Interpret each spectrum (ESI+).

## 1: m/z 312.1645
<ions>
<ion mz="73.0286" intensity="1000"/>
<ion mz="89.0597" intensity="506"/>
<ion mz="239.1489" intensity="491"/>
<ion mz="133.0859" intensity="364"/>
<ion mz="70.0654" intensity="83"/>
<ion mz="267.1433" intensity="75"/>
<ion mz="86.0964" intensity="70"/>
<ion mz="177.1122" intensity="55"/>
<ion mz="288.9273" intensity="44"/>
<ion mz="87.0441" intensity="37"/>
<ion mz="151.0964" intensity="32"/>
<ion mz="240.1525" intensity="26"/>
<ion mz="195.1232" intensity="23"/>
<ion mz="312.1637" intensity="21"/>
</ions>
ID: Likely formula C12H22O8 ([M+NH4]+, ion C12H26NO8+). Likely class: Carboxylic acids and derivatives. Retention time: 153 s.
Candidates for C12H22O8 [M+NH4]+, with the chance of each: 18% O=COCCOCCOCCOCCOCCOC=O (in silico) | 82% not listed
Peak formulas, by exact mass: 73.0286 C3H5O2+ | 89.0597 C4H9O2+ | 177.1122 C8H17O4+ | 239.1489 C10H23O6+ | 267.1433 C11H23O7+ | 312.1637 C12H26NO8+ (precursor)

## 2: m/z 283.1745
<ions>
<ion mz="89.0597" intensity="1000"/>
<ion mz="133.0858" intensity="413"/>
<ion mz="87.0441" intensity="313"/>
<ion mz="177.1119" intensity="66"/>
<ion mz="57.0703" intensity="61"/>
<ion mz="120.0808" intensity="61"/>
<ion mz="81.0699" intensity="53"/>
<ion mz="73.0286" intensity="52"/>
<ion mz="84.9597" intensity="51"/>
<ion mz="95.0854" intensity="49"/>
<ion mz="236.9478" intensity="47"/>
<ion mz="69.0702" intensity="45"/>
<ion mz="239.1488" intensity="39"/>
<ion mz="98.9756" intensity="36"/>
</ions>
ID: Tentatively Hexaethylene glycol, OCCOCCOCCOCCOCCOCCO (C12H26O7, [M+H]+). Retention time: 153 s.
Candidates for C12H26O7 [M+H]+, with the chance of each: 64% Hexaethylene glycol, OCCOCCOCCOCCOCCOCCO | 36% not listed
Peak formulas, by exact mass: 57.0703 C4H9+ | 69.0702 C5H9+ | 73.0286 C3H5O2+ | 81.0699 C6H9+ | 87.0441 C4H7O2+ | 89.0597 C4H9O2+ | 95.0854 C7H11+ | 177.1119 C8H17O4+

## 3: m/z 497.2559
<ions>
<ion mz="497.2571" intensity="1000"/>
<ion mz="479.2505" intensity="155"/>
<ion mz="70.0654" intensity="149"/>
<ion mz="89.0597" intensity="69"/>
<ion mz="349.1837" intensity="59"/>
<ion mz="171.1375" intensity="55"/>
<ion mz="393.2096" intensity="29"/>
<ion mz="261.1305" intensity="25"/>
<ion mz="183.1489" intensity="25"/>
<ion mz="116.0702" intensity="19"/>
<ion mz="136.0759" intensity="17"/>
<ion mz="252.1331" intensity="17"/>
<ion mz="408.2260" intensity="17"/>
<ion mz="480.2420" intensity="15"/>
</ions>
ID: Low-mass fragments fit 136.0759 C8H10NO+, 116.0702 C5H10NO2+, 89.0597 C4H9O2+, 70.0654 C4H8N+. Retention time: 153 s.

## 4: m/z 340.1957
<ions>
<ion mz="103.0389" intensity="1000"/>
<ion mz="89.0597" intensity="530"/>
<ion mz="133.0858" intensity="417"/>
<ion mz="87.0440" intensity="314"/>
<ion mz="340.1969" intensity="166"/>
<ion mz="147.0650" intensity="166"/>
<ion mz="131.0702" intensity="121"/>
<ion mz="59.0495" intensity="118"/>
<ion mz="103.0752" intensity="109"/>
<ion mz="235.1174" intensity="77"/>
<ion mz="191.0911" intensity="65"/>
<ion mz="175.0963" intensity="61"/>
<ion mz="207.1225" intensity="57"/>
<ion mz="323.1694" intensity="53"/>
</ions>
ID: Tentatively 1,4,7,10,13,16,19-heptaoxacyclohenicosan-2-one, O=C1COCCOCCOCCOCCOCCOCCO1 (C14H26O8, [M+NH4]+). Retention time: 155 s.
Candidates for C14H26O8 [M+NH4]+, with the chance of each: 64% 1,4,7,10,13,16,19-heptaoxacyclohenicosan-2-one, O=C1COCCOCCOCCOCCOCCOCCO1 | 36% not listed
Peak formulas, by exact mass: 59.0495 C3H7O+ | 87.0440 C4H7O2+ | 89.0597 C4H9O2+ | 103.0389 C4H7O3+ | 103.0752 C5H11O2+ | 131.0702 C6H11O3+ | 147.0650 C6H11O4+ | 175.0963 C8H15O4+ | 191.0911 C8H15O5+ | 207.1225 C9H19O5+ | 235.1174 C10H19O6+ | 323.1694 C14H27O8+ | 340.1969 C14H30NO8+ (precursor)

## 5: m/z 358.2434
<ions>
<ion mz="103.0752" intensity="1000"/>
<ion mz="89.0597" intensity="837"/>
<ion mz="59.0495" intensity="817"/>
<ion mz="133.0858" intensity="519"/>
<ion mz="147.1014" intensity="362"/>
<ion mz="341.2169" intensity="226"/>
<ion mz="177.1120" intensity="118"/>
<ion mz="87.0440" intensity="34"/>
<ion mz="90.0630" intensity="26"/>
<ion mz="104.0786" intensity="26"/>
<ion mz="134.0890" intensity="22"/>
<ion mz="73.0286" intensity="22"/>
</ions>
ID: [M+NH4]+ of C15H32O8, probably COCCOCCOCCOCCOCCOCCOCCO. Likely class: Organooxygen compounds. Retention time: 156 s.
Candidates for C15H32O8 [M+NH4]+, with the chance of each: 75% COCCOCCOCCOCCOCCOCCOCCO | 25% not listed
Peak formulas, by exact mass: 59.0495 C3H7O+ | 89.0597 C4H9O2+ | 103.0752 C5H11O2+ from *CCOCCOC | 147.1014 C7H15O3+ from *CCOCCOCCOC | 177.1120 C8H17O4+ | 341.2169 C15H33O8+

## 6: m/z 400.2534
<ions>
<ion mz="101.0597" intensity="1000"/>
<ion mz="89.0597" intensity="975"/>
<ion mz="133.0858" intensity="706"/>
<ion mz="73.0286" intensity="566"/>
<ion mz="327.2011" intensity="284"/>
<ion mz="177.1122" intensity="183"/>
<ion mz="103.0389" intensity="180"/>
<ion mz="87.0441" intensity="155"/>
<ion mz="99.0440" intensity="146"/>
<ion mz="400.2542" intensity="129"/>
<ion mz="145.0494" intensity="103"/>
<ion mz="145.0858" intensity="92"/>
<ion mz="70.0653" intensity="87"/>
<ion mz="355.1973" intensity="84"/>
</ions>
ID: Tentative composition C17H38NO9+. Retention time: 157 s.
Candidates for C17H34O9 [M+NH4]+, with the chance of each: 46% CCOC(=O)CCOCCOCCOCCOCCOCCOCCO | 54% not listed
Peak formulas, by exact mass: 73.0286 C3H5O2+ | 87.0441 C4H7O2+ | 89.0597 C4H9O2+ | 99.0440 C5H7O2+ | 101.0597 C5H9O2+ | 103.0389 C4H7O3+ | 145.0494 C6H9O4+ | 145.0858 C7H13O3+ | 177.1122 C8H17O4+ | 327.2011 C14H31O8+ | 355.1973 C15H31O9+ | 400.2542 C17H38NO9+ (precursor)

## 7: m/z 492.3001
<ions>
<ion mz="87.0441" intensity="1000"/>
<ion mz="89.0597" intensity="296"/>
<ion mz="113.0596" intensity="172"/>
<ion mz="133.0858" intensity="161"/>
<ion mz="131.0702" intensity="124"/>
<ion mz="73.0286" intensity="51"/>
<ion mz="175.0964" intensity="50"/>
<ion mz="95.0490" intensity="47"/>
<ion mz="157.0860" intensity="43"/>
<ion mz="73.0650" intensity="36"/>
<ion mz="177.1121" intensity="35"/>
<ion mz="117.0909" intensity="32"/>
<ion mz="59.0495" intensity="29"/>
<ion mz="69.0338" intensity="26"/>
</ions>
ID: [M+NH4]+ of C20H42O12; a weak lead is OCCOCCOCCOCCOCCOOCCOCCOCCOCCOCCO or something close to it. Retention time: 158 s.
Candidates for C20H42O12 [M+NH4]+, with the chance of each: 20% OCCOCCOCCOCCOCCOOCCOCCOCCOCCOCCO | 80% not listed
Peak formulas, by exact mass: 73.0286 C3H5O2+ | 87.0441 C4H7O2+ | 89.0597 C4H9O2+ | 95.0490 C6H7O+ | 113.0596 C6H9O2+ | 131.0702 C6H11O3+ | 157.0860 C8H13O3+ | 175.0964 C8H15O4+

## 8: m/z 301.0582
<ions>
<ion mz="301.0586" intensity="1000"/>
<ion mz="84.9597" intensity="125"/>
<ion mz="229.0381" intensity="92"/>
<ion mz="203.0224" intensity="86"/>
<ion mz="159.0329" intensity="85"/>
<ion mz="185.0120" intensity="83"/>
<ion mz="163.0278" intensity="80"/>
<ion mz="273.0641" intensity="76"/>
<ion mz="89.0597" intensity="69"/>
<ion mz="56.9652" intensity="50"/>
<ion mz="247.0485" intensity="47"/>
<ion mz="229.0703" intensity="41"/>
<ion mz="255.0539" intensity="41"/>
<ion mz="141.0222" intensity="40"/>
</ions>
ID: Reads as metal adduct ion. Retention time: 158 s.

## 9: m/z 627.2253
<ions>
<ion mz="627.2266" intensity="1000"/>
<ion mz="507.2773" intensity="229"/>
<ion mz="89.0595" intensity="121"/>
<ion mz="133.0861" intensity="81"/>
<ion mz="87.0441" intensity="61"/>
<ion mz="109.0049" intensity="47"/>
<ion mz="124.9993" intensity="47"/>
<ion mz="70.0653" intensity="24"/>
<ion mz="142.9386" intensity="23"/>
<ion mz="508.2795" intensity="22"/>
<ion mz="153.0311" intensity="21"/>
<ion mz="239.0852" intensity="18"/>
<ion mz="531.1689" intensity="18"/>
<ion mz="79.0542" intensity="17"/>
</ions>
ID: Low-mass fragments fit 89.0595 C4H9O2+, 87.0441 C4H7O2+, 79.0542 C6H7+, 70.0653 C4H8N+. Retention time: 159 s.

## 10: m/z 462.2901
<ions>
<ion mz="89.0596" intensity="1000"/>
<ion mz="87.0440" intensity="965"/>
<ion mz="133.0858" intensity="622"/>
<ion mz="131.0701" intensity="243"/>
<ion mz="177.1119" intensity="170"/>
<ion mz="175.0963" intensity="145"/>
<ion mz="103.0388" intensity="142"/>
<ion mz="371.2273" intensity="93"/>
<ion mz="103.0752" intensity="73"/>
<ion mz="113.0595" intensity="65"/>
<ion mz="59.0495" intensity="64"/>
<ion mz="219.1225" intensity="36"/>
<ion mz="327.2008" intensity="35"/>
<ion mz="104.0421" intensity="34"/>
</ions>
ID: [M+NH4]+ of C19H40O11; a weak lead is OCCOCCOCCOCCOCCOCCOCCOCCOCCOCO or something close to it. Retention time: 159 s.
Peak formulas, by exact mass: 59.0495 C3H7O+ | 87.0440 C4H7O2+ | 89.0596 C4H9O2+ | 103.0388 C4H7O3+ | 103.0752 C5H11O2+ | 113.0595 C6H9O2+ | 131.0701 C6H11O3+ | 175.0963 C8H15O4+ | 177.1119 C8H17O4+ | 371.2273 C16H35O9+

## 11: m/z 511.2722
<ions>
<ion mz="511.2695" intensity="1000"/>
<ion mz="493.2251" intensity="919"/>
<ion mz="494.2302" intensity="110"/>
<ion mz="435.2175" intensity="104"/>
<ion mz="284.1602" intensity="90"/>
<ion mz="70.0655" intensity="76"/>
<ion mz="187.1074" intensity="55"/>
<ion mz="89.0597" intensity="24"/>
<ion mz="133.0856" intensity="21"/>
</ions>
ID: The ion is C21H44NaO12+. Another ion of the same compound would help confirm this. Retention time: 160 s.

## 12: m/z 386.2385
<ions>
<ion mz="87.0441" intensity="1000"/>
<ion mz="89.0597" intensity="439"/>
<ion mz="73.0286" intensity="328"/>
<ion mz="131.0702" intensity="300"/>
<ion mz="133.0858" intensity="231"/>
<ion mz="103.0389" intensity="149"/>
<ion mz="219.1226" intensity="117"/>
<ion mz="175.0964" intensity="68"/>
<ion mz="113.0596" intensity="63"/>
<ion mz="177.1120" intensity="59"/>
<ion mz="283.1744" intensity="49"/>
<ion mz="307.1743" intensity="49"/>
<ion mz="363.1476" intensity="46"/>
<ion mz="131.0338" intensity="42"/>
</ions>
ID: Likely formula C16H32O9 ([M+NH4]+, ion C16H36NO9+). Retention time: 160 s.
Candidates for C16H32O9 [M+NH4]+, with the chance of each: 9% COC(=O)CCOCCOCCOCCOCCOCCOCCO | 5% CCOC(=O)COCCOCCOCCOCCOCCOCCO | 86% not listed
Peak formulas, by exact mass: 73.0286 C3H5O2+ | 87.0441 C4H7O2+ | 89.0597 C4H9O2+ | 103.0389 C4H7O3+ | 113.0596 C6H9O2+ | 131.0338 C5H7O4+ | 131.0702 C6H11O3+ | 175.0964 C8H15O4+ | 177.1120 C8H17O4+ | 283.1744 C12H27O7+ | 307.1743 C14H27O7+

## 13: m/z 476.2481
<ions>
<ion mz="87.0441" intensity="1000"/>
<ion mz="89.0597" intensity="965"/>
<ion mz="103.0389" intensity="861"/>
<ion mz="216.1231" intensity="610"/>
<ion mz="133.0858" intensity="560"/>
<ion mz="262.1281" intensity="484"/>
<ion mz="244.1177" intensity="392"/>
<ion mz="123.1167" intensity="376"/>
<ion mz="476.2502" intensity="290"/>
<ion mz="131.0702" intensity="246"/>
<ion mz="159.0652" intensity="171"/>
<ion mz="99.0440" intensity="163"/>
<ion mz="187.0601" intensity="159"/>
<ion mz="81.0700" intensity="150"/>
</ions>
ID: Formula candidates: C22H38NO10+ (score 0.84, explains 100%). Assuming C22H38NO10+: main product ions: 262.1281 C11H20NO6+, 244.1177 C11H18NO5+, 216.1231 C10H18NO4+, 187.0601 C8H11O5+, 159.0652 C7H11O4+, 131.0702 C6H11O3+, 123.1167 C9H15+, 103.0389 C4H7O3+, 99.0440 C5H7O2+, 89.0597 C4H9O2+, 87.0441 C4H7O2+, 81.0700 C6H9+. Retention time: 160 s.

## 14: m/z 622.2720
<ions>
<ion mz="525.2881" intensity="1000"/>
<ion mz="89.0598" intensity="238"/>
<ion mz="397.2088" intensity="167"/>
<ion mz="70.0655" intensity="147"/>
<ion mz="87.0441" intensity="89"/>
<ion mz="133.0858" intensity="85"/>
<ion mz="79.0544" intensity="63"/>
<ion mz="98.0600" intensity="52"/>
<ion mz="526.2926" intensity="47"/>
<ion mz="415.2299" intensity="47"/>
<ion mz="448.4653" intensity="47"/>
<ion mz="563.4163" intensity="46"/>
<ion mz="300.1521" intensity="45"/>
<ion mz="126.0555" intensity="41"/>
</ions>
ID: Tentative composition C22H49NNaO15S+. Another ion of the same compound would help confirm this. Retention time: 160 s.
Peak formulas, by exact mass: 70.0655 C4H8N+ | 79.0544 C6H7+ | 87.0441 C4H7O2+ | 89.0598 C4H9O2+ | 98.0600 C5H8NO+ | 126.0555 C6H8NO2+ | 525.2881 C22H46NaO12+

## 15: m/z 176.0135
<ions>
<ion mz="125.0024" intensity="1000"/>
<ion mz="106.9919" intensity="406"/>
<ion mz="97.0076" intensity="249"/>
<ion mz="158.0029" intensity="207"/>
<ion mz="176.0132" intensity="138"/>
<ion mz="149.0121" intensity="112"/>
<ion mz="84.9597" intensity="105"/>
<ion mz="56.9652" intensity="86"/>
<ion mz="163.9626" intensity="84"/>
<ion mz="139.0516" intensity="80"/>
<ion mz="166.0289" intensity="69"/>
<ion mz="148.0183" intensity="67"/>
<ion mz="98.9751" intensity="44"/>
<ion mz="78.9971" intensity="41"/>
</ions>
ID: Likely calcium adduct ion: CaC6H6N3O+. Retention time: 161 s.

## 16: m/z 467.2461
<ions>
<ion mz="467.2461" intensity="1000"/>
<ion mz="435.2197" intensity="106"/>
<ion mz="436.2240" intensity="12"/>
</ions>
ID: [M+Na]+ of C19H40O11; a weak lead is OCCOCCOCCOCCOCCOCCOCCOCCOCCOCO or something close to it. Another ion of the same compound would help confirm this. Retention time: 161 s.
Peak formulas, by exact mass: 435.2197 C18H36NaO10+ | 467.2461 C19H40NaO11+ (precursor)

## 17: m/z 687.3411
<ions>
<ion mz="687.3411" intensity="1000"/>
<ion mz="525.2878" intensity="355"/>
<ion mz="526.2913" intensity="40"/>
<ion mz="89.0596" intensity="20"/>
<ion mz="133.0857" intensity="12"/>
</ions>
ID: Likely formula C28H56O17 ([M+Na]+, ion C28H56NaO17+). Retention time: 161 s.
Candidates for C28H56O17 [M+Na]+, with the chance of each: 18% OCCOCCOCCOCCOCCOCCOCCOCCOCCOCCOCCOC1OC(CO)C(O)C(O)C1O (in silico) | 82% not listed
Peak formulas, by exact mass: 89.0596 C4H9O2+ | 525.2878 C22H46NaO12+ | 687.3411 C28H56NaO17+ (precursor)

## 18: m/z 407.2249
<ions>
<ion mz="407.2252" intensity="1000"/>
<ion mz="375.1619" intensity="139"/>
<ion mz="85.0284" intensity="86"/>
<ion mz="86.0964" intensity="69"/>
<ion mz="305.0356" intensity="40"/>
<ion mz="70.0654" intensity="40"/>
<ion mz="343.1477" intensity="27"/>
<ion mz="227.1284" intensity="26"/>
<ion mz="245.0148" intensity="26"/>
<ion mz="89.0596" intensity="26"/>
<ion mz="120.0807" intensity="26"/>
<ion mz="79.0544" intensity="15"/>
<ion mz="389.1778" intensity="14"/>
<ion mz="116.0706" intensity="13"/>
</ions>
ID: Tentative composition C18H32N4NaO5+. Another ion of the same compound would help confirm this. Retention time: 162 s.
Peak formulas, by exact mass: 70.0654 C4H8N+ | 79.0544 C6H7+ | 85.0284 C4H5O2+ | 86.0964 C5H12N+ | 116.0706 C5H10NO2+ | 120.0807 C8H10N+ | 227.1284 C12H19O4+ | 407.2252 C18H32N4NaO5+ (precursor)

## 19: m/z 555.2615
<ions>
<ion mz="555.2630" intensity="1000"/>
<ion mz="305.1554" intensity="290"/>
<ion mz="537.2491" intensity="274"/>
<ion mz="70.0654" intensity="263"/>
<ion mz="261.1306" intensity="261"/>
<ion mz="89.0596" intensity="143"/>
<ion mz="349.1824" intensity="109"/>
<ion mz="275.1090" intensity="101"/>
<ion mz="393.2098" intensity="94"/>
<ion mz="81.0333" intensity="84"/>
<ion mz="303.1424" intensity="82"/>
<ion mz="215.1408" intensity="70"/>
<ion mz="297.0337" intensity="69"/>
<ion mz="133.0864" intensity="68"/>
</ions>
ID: Mass differences fit C6H10O5 to 393.2098. Low-mass fragments fit 89.0596 C4H9O2+, 81.0333 C5H5O+, 70.0654 C4H8N+. Retention time: 162 s.

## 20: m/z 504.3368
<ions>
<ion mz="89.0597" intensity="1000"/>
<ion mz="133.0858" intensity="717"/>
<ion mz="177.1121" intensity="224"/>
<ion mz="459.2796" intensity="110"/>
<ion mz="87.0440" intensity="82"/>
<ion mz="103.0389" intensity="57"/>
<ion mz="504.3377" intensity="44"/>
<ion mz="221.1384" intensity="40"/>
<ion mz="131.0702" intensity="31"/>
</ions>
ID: Tentatively CCOCCOCCOCCOCCOCCOCCOCCOCCOCCOCCO (C22H46O11, [M+NH4]+). Likely class: Organooxygen compounds. Retention time: 163 s.
Candidates for C22H46O11 [M+NH4]+, with the chance of each: 64% CCOCCOCCOCCOCCOCCOCCOCCOCCOCCOCCO | 3% OCCOCCOCCOCCOCCCCOCCOCCOCCOCCOCCO | 33% not listed
Peak formulas, by exact mass: 87.0440 C4H7O2+ | 89.0597 C4H9O2+ | 103.0389 C4H7O3+ | 177.1121 C8H17O4+ | 459.2796 C20H43O11+ | 504.3377 C22H50NO11+ (precursor)

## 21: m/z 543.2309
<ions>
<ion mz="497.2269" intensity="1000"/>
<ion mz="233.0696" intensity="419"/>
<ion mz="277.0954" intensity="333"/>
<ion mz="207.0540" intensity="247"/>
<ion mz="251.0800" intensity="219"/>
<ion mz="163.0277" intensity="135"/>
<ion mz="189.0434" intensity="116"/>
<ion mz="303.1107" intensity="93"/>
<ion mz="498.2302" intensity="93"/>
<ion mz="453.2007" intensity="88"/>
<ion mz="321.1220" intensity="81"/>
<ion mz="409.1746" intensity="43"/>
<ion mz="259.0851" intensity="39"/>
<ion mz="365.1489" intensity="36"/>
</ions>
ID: Tentative composition C26H36N2NaO9+. Another ion of the same compound would help confirm this. Retention time: 164 s.
Peak formulas, by exact mass: 251.0800 C13H12N2NaO2+ | 277.0954 C15H14N2NaO2+ | 303.1107 C17H16N2NaO2+ | 321.1220 C17H18N2NaO3+ | 497.2269 C25H34N2NaO7+

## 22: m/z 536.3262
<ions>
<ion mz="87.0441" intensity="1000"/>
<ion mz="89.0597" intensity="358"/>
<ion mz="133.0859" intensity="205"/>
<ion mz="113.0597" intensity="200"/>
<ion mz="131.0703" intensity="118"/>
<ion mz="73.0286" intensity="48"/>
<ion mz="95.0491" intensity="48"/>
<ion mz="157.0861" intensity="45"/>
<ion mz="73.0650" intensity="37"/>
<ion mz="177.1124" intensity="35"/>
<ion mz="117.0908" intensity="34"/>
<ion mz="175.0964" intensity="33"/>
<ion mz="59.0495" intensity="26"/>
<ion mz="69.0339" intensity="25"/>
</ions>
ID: Likely formula C22H46O13 ([M+NH4]+, ion C22H50NO13+). Likely class: Organooxygen compounds. Retention time: 164 s.
Peak formulas, by exact mass: 73.0286 C3H5O2+ | 87.0441 C4H7O2+ | 89.0597 C4H9O2+ | 95.0491 C6H7O+ | 113.0597 C6H9O2+ | 131.0703 C6H11O3+ | 157.0861 C8H13O3+

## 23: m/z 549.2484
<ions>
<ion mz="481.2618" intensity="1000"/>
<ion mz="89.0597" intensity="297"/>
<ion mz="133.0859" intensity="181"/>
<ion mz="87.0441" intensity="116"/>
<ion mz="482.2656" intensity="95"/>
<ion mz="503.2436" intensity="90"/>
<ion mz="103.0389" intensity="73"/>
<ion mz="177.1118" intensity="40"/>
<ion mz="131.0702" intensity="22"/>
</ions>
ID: Formula candidates: C27H42NaO8S+ (score 0.10, explains 97%). Low-mass fragments fit 103.0389 C4H7O3+, 89.0597 C4H9O2+, 87.0441 C4H7O2+. Retention time: 165 s.

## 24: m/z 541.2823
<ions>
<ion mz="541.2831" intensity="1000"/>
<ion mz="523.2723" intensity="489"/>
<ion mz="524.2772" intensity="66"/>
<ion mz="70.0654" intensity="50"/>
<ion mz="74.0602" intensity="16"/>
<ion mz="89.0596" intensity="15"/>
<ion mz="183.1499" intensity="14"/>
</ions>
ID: Mass differences fit H2O to 523.2723. Low-mass fragments fit 70.0654 C4H8N+. Retention time: 167 s.

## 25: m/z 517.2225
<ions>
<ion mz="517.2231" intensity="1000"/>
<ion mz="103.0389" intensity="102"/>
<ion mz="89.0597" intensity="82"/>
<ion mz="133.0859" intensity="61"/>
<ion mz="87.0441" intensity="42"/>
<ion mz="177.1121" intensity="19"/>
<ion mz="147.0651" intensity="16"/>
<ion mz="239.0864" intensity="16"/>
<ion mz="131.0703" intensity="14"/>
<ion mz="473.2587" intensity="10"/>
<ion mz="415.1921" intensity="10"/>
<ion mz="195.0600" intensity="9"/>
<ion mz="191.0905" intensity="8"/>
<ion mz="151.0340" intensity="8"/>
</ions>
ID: Formula candidates: C31H33O7+ (score 0.69, explains 86%); C19H37N2O14+ (score 0.19, explains 86%). Top candidate: [M+H]+ of C31H32O7. Assuming C31H33O7+: fragments: 415.1921 C27H27O4+, 239.0864 C19H11+, 191.0905 C8H15O5+, 147.0651 C6H11O4+, 131.0703 C6H11O3+, 103.0389 C4H7O3+, 87.0441 C4H7O2+. Retention time: 167 s.

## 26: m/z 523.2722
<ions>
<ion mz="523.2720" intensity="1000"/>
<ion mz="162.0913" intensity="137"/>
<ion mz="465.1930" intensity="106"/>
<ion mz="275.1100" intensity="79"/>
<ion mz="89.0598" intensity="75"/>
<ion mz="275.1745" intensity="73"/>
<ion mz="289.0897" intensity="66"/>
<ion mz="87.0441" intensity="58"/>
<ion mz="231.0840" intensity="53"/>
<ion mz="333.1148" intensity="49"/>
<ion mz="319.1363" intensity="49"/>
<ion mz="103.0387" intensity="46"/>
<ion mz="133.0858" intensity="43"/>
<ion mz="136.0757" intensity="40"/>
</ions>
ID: Low-mass fragments fit 136.0757 C8H10NO+, 103.0387 C4H7O3+, 89.0598 C4H9O2+, 87.0441 C4H7O2+. Retention time: 167 s.

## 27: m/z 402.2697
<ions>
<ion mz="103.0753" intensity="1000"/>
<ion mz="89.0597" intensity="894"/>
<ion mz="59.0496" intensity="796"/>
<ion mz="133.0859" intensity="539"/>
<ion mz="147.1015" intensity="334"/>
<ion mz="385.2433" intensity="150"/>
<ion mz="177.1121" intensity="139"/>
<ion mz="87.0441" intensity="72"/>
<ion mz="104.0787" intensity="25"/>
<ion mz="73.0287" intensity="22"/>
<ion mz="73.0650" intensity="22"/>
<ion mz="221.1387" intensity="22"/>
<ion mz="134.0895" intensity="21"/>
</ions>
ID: [M+NH4]+ of C17H36O9, probably COCCOCCOCCOCCOCCOCCOCCOCCO. Likely class: Organooxygen compounds. Retention time: 168 s.
Candidates for C17H36O9 [M+NH4]+, with the chance of each: 76% COCCOCCOCCOCCOCCOCCOCCOCCO | 24% not listed
Peak formulas, by exact mass: 59.0496 C3H7O+ | 87.0441 C4H7O2+ | 89.0597 C4H9O2+ | 103.0753 C5H11O2+ from *CCOCCOC | 147.1015 C7H15O3+ from *CCOCCOCCOC | 177.1121 C8H17O4+ | 385.2433 C17H37O9+

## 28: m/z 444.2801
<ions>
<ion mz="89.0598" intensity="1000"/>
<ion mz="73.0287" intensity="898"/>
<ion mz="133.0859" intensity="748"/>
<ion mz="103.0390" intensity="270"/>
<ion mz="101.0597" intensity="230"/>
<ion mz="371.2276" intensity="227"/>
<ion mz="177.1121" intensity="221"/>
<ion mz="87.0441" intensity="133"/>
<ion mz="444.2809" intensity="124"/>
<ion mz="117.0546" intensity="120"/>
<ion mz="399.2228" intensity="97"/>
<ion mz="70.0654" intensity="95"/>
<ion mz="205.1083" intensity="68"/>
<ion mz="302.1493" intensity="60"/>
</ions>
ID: Tentative composition C19H42NO10+. Retention time: 168 s.
Candidates for C19H38O10 [M+NH4]+, with the chance of each: 45% CCOC(=O)CCOCCOCCOCCOCCOCCOCCOCCO | 55% not listed
Peak formulas, by exact mass: 73.0287 C3H5O2+ | 87.0441 C4H7O2+ | 89.0598 C4H9O2+ | 101.0597 C5H9O2+ | 103.0390 C4H7O3+ | 117.0546 C5H9O3+ | 177.1121 C8H17O4+ | 371.2276 C16H35O9+ | 399.2228 C17H35O10+ | 444.2809 C19H42NO10+ (precursor)

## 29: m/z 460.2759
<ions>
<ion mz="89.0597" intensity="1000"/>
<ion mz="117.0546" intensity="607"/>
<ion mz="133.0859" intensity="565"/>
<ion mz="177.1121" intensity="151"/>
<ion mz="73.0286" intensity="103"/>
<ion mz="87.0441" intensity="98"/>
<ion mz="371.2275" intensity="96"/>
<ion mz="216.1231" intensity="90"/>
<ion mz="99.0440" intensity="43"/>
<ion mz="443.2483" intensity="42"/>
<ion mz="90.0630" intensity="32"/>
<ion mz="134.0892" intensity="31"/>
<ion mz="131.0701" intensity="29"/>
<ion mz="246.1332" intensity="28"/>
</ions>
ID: [M+NH4]+ of C19H38O11, probably COC(=O)COCCOCCOCCOCCOCCOCCOCCOCCO. Likely class: Carboxylic acids and derivatives. Retention time: 168 s.
Candidates for C19H38O11 [M+NH4]+, with the chance of each: 71% COC(=O)COCCOCCOCCOCCOCCOCCOCCOCCO | 5% O=C(O)CCOCCOCCOCCOCCOCCOCCOCCOCCO | 24% not listed
Peak formulas, by exact mass: 73.0286 C3H5O2+ | 87.0441 C4H7O2+ | 89.0597 C4H9O2+ from *CCOCCO | 99.0440 C5H7O2+ | 117.0546 C5H9O3+ | 177.1121 C8H17O4+ from *CCOCCOCCOCCO | 216.1231 C10H18NO4+ | 371.2275 C16H35O9+ | 443.2483 C19H39O11+

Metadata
Species: Homo sapiens
MS platform: Q Exactive
Study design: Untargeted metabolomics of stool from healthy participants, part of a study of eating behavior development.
Extract: ethanol-water (9:1)
Clinical group: healthy
Method: C18 RP-UHPLC, Q Exactive, positive mode
Material: stool
Project: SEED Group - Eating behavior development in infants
Keywords: Metabolomics
